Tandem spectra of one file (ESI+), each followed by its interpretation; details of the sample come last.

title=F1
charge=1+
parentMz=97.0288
(97.0289,100%) = precursor
(69.0342,32%) = C4H5O+ (CO lost)
(78.9974,6%)
(55.0550,4%)
(55.9351,3%)
(54.8981,3%)
(59.0509,3%)
Result: Best ion formula, uncertain: C5H5O2+. RT 3.2 min.
Chance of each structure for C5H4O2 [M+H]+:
  4-Pyrone, O=c1ccocc1, p=0.32
  Furfural, O=Cc1ccco1, p=0.05
  something else, p=0.63

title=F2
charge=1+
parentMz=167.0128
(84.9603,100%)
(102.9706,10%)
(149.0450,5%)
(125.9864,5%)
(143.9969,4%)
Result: Reads as inorganic or metal-containing ion. RT 3.2 min.

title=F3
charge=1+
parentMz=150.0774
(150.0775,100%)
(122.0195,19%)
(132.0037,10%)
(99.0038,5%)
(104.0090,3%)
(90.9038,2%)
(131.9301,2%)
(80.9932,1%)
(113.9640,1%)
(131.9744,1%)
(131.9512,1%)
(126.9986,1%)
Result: Best ion formula, uncertain: C6H8N5+. RT 3.2 min.

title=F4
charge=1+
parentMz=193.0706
(97.0290,100%) = C5H5O2+ (C2H8O4 lost)
(85.0291,78%) = C4H5O2+ (C3H8O4 lost)
(157.0499,56%) = C7H9O4+ (2 H2O lost)
(69.0342,52%) = C4H5O+ (C3H8O5 lost)
(164.9848,45%)
(83.0497,27%) = C5H7O+ (C2H6O5 lost)
(111.0444,24%) = C6H7O2+ (CH6O4 lost)
(139.0389,21%) = C7H7O3+ (3 H2O lost)
(99.0444,17%) = C5H7O2+ (C2H6O4 lost)
(115.0393,14%) = C5H7O3+ (C2H6O3 lost)
(174.9722,13%)
(57.0341,12%) = C3H5O+ (C4H8O5 lost)
(127.0394,12%) = C6H7O3+ (CH6O3 lost)
(107.9601,12%)
Result: C7H13O6+; most likely C7H12O6 as [M+H]+. No structure assigned. RT 3.2 min.

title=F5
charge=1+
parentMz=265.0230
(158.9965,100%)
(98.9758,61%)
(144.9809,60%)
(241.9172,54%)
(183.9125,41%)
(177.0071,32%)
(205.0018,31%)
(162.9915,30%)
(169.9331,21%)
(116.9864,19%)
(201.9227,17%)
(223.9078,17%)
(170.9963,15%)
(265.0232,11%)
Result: Reads as calcium adduct ion (CaC7H13O8+). RT 3.2 min.

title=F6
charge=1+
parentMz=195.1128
(164.0706,100%) = C9H10NO2+ (CH5N lost)
(176.9807,25%)
(195.1125,8%) = precursor
Result: C10H15N2O2+; most likely C10H14N2O2 as [M+H]+. No structure assigned. RT 3.2 min.

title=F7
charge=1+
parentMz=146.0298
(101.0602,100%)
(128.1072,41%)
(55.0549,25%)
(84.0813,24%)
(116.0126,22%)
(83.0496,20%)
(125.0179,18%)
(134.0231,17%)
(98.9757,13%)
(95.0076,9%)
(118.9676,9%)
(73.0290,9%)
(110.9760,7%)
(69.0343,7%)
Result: No formula scored well. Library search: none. RT 3.2 min.

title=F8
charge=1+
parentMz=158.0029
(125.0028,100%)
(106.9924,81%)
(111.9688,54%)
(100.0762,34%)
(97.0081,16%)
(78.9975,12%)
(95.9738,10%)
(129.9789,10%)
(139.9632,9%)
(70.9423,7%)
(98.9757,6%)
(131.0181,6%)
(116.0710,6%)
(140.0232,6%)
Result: No formula scored well. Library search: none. RT 3.2 min.

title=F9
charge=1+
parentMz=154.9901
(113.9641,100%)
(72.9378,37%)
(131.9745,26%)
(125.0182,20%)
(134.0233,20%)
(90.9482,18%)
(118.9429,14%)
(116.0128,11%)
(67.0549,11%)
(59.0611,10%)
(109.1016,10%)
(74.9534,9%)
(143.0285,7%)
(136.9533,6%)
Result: Reads as iron adduct ion (FeC4H7N2O+). RT 3.2 min.

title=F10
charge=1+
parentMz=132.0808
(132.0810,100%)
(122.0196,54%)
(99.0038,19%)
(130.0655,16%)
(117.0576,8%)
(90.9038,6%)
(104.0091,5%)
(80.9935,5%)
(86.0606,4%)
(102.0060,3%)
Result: Composition C9H10N+; not identified further. RT 3.2 min.

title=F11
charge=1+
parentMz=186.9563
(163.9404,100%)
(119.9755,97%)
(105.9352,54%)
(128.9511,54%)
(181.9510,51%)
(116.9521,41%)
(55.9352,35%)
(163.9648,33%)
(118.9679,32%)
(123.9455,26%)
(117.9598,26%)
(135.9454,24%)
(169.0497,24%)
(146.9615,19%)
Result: Reads as inorganic or metal-containing ion. RT 3.3 min.

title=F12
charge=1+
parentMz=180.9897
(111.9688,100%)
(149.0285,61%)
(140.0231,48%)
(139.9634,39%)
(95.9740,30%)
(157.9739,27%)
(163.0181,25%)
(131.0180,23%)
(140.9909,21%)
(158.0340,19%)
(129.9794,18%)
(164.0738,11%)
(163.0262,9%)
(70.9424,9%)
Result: Reads as inorganic or metal-containing ion. This scan alone may not settle the call. RT 3.3 min.

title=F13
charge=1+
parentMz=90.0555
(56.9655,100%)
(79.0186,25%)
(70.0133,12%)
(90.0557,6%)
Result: Best ion formula, uncertain: C3H8NO2+. Some main peaks are unassigned, so the spectrum may be mixed. RT 3.3 min.

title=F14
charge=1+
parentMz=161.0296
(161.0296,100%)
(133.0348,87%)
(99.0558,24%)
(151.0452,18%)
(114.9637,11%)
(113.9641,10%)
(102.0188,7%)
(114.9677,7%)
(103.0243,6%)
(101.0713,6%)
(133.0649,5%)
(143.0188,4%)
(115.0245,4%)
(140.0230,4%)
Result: Losses from the precursor: CO to 133.0348. No formula scored well. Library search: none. RT 3.3 min.

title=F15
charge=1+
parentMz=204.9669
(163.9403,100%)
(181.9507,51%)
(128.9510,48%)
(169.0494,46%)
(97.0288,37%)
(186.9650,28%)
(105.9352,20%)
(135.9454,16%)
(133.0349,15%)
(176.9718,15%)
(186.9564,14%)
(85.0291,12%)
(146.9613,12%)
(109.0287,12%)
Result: Reads as inorganic or metal-containing ion. RT 3.3 min.

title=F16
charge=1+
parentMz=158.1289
(100.0762,100%) = C5H10NO+ (C2H6N2 lost)
(125.0028,25%)
(106.9924,22%)
(158.1290,18%) = precursor
(111.9688,16%)
(97.0081,5%)
(112.0285,4%)
(129.9793,4%)
(95.9740,3%)
Result: C7H16N3O+; most likely C7H15N3O as [M+H]+. No structure assigned. RT 3.3 min.

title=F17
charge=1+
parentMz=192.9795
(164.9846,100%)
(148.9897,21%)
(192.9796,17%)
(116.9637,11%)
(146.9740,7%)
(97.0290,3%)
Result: Reads as inorganic or metal-containing ion. RT 3.3 min.

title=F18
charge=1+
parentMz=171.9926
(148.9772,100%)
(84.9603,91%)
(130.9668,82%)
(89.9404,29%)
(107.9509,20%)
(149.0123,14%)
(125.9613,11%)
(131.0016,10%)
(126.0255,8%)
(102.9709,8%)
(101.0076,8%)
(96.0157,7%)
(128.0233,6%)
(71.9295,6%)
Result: Reads as inorganic or metal-containing ion. RT 3.3 min.

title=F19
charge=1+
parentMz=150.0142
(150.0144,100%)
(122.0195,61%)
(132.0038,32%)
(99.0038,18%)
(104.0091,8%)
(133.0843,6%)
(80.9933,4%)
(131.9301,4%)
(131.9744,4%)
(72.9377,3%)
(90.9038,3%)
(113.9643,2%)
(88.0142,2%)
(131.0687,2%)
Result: Losses from the precursor: H2O to 132.0038, CO to 122.0195, CH2O2 to 104.0091. No formula scored well. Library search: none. RT 3.3 min.

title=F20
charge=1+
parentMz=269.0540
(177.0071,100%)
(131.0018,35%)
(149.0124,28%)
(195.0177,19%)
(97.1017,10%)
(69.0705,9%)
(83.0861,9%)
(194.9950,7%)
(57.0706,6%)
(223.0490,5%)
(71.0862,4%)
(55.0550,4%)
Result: Reads as metal adduct ion. RT 3.3 min.

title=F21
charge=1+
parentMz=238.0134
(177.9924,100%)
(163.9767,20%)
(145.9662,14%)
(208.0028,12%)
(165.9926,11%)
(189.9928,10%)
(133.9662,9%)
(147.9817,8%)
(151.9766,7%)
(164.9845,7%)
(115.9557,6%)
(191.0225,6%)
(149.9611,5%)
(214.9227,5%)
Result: Reads as inorganic or metal-containing ion. RT 3.3 min.

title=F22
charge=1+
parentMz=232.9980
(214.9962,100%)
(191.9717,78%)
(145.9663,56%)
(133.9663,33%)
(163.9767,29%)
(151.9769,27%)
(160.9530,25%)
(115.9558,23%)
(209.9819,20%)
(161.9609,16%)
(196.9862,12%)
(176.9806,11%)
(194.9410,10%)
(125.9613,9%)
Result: Reads as inorganic or metal-containing ion. RT 3.3 min.

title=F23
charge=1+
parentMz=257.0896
(85.0766,100%) = C4H9N2+ (C3H9O6P lost)
(103.0870,54%) = C4H11N2O+ (C3H7O5P lost)
(257.0896,53%) = precursor
(125.0001,34%) = C2H6O4P+ (C5H12N2O2 lost)
(199.0365,9%) = C5H12O6P+ (C2H6N2 lost)
(183.0531,4%)
(181.0259,3%)
Result: Best ion formula, uncertain: C7H18N2O6P+. RT 3.3 min.

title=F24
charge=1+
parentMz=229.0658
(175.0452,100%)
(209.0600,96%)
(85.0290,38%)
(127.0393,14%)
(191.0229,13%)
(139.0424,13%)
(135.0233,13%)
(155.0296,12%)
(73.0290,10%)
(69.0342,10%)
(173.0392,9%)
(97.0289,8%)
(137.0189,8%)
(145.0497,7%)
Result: Losses from the precursor: HF to 209.0600. Low-mass fragments fit 127.0393 C6H7O3+, 97.0289 C5H5O2+, 85.0290 C4H5O2+, 73.0290 C3H5O2+, 69.0342 C4H5O+. No formula scored well. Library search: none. RT 3.3 min.

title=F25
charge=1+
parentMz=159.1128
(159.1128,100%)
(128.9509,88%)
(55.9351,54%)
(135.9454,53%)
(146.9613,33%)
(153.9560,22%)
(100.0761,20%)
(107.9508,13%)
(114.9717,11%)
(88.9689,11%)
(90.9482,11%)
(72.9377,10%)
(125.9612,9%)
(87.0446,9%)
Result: Composition C7H15N2O2+; not identified further. This scan alone may not settle the call. Some main peaks are unassigned, so the spectrum may be mixed. RT 3.3 min.

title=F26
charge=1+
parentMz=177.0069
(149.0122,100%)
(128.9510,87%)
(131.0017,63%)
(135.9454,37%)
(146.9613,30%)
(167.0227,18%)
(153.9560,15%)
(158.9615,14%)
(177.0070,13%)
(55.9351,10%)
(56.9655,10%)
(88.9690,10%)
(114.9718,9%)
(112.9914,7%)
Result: Reads as inorganic or metal-containing ion. RT 3.3 min.

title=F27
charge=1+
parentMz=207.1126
(207.1128,100%) = precursor
(164.9845,34%)
(106.0655,13%) = C7H8N+ (C4H7NO2 lost)
(128.0709,12%) = C6H10NO2+ (C5H5N lost)
(161.1073,10%) = C10H13N2+ (CH2O2 lost)
(80.0499,6%) = C5H6N+ (C6H9NO2 lost)
(163.1232,6%) = C10H15N2+ (CO2 lost)
(132.0810,5%) = C9H10N+ (C2H5NO2 lost)
(190.0862,5%) = C11H12NO2+ (NH3 lost)
(116.9635,5%)
(176.0706,3%) = C10H10NO2+ (CH5N lost)
(158.9740,3%)
(130.0651,3%) = C9H8N+ (C2H7NO2 lost)
(98.9758,3%)
Result: Composition C11H15N2O2+; not identified further. RT 3.3 min.

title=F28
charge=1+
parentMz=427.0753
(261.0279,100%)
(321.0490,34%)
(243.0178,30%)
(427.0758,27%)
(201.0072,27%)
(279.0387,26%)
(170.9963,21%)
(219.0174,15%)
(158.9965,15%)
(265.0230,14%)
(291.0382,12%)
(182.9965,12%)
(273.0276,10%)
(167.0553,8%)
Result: Losses from the precursor: C6H10O5 to 265.0230. No formula scored well. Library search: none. RT 3.4 min.

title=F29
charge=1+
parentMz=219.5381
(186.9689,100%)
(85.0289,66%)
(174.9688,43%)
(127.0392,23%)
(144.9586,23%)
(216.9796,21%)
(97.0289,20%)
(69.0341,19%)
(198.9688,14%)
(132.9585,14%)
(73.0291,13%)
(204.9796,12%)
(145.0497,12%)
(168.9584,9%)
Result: No formula scored well. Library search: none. RT 3.4 min.

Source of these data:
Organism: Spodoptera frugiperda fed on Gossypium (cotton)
MS platform: Q Exactive
Preparation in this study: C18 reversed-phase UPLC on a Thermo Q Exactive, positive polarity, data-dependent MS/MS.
Material: larval faeces
Method: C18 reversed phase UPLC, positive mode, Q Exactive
Dataset: Massive Cotton pos gutcontent faeces
